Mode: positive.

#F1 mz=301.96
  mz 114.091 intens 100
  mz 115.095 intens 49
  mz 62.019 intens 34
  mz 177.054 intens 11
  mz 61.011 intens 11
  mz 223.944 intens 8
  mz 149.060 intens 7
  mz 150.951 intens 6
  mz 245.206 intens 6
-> Likely inorganic or metal-containing ion. This scan alone may not settle the call. Confidence 0.78. Retention 1.5 min.

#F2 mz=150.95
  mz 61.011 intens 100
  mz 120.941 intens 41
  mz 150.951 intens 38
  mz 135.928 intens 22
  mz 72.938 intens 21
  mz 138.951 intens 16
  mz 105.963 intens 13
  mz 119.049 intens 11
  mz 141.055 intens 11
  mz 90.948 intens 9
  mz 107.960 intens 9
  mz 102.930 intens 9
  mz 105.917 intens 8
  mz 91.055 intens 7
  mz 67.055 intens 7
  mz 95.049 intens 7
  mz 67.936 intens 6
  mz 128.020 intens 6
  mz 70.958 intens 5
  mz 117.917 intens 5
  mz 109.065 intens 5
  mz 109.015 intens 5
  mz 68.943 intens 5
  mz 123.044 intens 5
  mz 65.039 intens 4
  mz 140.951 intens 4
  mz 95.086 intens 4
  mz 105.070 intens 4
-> Likely inorganic or metal-containing ion. Confidence 0.80. Retention 1.5 min.

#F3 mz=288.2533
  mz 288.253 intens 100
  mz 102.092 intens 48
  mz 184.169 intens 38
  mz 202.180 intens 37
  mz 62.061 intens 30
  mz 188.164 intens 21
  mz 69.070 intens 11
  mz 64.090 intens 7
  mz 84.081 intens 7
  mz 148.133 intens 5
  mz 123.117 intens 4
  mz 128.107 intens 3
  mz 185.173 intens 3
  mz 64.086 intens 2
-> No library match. No formula scored well. Small ions: 148.133 C7H18NO2+, 128.107 C7H14NO+, 102.092 C5H12NO+, 84.081 C5H10N+, 69.070 C5H9+, 62.061 C2H8NO+. Retention 1.5 min.

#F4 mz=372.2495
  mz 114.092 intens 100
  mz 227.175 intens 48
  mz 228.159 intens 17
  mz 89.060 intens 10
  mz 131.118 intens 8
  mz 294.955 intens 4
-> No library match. No formula scored well. Small ions: 131.118 C6H15N2O+, 114.092 C6H12NO+, 89.060 C4H9O2+. Retention 1.6 min.

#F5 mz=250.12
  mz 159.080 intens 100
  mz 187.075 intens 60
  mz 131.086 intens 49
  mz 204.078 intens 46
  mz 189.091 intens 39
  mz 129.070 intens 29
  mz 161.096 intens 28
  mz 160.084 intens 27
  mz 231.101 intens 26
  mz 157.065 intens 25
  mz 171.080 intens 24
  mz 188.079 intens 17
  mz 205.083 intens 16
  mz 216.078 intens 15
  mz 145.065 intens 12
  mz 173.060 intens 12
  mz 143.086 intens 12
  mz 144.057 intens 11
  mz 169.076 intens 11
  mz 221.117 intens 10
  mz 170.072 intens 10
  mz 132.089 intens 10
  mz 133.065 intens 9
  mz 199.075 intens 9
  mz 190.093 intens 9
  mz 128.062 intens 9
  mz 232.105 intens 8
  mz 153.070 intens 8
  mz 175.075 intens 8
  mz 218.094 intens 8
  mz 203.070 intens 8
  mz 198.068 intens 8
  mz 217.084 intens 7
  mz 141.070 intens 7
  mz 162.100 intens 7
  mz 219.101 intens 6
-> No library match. No formula scored well. Small ions: 143.086 C11H11+, 141.070 C11H9+, 131.086 C10H11+, 129.070 C10H9+. Retention 1.6 min.

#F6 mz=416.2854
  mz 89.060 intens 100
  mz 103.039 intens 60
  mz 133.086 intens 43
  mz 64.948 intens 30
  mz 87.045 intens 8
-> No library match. No formula scored well. Small ions: 103.039 C4H7O3+, 89.060 C4H9O2+, 87.045 C4H7O2+. Commonly read as 89.060 (polyethylene glycol unit), though other structures fit. Retention 1.6 min.

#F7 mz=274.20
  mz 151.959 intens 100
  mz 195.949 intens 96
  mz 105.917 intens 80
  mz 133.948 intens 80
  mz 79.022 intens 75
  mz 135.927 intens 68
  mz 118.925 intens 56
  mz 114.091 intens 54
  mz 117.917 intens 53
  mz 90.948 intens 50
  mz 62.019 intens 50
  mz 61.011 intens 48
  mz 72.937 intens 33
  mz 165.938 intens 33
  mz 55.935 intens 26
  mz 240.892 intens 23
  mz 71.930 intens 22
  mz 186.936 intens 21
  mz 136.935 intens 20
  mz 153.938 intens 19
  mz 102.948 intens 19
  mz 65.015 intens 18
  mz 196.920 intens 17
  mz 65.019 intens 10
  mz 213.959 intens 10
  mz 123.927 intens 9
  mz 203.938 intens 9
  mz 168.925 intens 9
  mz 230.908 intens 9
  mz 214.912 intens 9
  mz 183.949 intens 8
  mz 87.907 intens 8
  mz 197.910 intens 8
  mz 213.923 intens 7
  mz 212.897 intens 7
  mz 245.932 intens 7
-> Likely inorganic or metal-containing ion. Confidence 0.80. Retention 1.6 min.

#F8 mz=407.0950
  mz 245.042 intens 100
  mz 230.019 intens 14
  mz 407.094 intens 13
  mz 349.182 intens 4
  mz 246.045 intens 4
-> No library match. No formula scored well. Retention 1.6 min.

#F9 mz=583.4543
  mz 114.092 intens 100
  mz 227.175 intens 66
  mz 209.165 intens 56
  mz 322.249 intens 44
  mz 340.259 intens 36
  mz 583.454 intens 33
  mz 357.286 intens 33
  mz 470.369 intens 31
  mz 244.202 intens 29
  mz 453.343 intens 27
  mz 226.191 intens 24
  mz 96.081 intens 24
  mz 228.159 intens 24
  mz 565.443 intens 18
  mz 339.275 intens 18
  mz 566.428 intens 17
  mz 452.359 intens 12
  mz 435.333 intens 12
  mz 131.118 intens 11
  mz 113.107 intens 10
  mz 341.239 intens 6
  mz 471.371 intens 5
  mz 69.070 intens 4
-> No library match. No formula scored well. Small ions: 131.118 C6H15N2O+, 114.092 C6H12NO+, 113.107 C6H13N2+, 96.081 C6H10N+. Retention 1.6 min.

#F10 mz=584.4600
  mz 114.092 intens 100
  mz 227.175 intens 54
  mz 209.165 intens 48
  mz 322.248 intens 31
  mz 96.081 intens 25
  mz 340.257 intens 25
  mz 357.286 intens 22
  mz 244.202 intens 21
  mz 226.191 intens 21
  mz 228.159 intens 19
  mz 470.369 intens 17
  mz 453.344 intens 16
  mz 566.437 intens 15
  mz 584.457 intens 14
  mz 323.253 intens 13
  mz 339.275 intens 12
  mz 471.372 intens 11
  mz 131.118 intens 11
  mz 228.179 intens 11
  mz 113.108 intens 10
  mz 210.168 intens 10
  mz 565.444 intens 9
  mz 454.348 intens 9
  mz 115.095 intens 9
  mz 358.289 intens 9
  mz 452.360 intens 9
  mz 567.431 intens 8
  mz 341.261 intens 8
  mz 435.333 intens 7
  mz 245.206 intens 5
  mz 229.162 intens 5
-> Best ion formula, uncertain: C30H59N6O5+. The selected precursor is its M+1 isotope peak. Confidence 0.62. Retention 1.6 min.

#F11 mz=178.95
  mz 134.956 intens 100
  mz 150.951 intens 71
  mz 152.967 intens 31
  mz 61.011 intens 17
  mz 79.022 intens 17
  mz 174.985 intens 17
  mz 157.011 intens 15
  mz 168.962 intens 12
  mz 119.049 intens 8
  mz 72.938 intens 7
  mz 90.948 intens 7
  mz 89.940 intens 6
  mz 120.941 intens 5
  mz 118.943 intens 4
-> Likely inorganic or metal-containing ion. Confidence 0.80. Retention 1.6 min.

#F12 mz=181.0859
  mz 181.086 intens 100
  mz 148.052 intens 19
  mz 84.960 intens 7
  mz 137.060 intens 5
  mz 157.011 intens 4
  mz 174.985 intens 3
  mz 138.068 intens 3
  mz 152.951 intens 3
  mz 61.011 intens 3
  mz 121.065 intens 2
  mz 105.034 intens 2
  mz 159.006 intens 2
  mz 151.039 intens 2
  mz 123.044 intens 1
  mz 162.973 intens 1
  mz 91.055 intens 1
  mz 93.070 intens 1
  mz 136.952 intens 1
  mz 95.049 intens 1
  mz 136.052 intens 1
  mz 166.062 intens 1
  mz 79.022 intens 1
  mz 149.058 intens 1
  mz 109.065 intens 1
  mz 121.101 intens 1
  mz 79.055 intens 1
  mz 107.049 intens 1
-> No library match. No formula scored well. Small ions: 123.044 C7H7O2+, 121.065 C8H9O+, 109.065 C7H9O+, 107.049 C7H7O+, 95.049 C6H7O+, 93.070 C7H9+, 91.055 C7H7+, 79.055 C6H7+. Retention 1.6 min.

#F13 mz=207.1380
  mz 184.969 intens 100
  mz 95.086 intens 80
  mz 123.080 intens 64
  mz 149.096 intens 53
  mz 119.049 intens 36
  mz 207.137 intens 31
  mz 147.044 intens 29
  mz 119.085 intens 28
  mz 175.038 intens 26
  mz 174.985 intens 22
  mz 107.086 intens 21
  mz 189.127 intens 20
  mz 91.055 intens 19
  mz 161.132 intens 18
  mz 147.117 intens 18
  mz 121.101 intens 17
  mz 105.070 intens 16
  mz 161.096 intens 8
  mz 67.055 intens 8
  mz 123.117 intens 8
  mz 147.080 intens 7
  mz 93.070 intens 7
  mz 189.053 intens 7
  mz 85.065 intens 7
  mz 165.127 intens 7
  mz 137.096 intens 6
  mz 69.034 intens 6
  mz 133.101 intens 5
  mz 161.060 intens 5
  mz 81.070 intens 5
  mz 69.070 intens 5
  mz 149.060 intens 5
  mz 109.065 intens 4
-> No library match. No formula scored well. Small ions: 161.132 C12H17+, 147.117 C11H15+, 137.096 C9H13O+, 133.101 C10H13+, 123.117 C9H15+, 123.080 C8H11O+, 119.085 C9H11+, 107.086 C8H11+, 105.070 C8H9+, 95.086 C7H11+, 93.070 C7H9+, 91.055 C7H7+, 85.065 C5H9O+, 69.034 C4H5O+, 67.055 C5H7+. Commonly read as 91.055 (benzyl or tropylium), though other structures fit. Retention 1.7 min.

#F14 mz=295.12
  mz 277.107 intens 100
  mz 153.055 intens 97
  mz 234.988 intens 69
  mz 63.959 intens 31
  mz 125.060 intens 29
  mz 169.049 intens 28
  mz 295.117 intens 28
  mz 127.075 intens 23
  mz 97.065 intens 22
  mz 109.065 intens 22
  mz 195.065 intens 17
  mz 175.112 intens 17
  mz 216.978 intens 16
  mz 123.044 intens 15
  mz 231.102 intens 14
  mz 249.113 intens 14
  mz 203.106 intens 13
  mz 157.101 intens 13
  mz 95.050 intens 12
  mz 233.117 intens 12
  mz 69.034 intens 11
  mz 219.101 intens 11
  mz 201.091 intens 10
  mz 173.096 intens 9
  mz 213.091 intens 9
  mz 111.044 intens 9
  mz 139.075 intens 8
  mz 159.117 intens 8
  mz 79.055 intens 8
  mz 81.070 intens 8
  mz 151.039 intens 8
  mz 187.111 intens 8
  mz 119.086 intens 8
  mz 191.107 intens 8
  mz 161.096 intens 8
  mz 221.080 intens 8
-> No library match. No formula scored well. Small ions: 159.117 C12H15+, 157.101 C12H13+, 127.075 C7H11O2+, 125.060 C7H9O2+, 119.086 C9H11+, 111.044 C6H7O2+, 109.065 C7H9O+, 97.065 C6H9O+, 95.050 C6H7O+, 81.070 C6H9+, 79.055 C6H7+, 69.034 C4H5O+. Retention 1.7 min.

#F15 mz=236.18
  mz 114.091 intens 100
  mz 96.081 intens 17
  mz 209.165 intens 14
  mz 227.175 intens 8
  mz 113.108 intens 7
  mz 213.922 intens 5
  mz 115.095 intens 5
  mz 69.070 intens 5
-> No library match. No formula scored well. Retention 1.7 min.

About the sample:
Source: Euphorbiaceae
Acquired on: Q-Exactive Plus
Preparation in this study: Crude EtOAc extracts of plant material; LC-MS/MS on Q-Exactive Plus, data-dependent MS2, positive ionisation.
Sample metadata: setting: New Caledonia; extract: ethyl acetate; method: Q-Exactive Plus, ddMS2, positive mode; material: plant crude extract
Project: New Caledonian Euphorbiaceae part2
MassIVE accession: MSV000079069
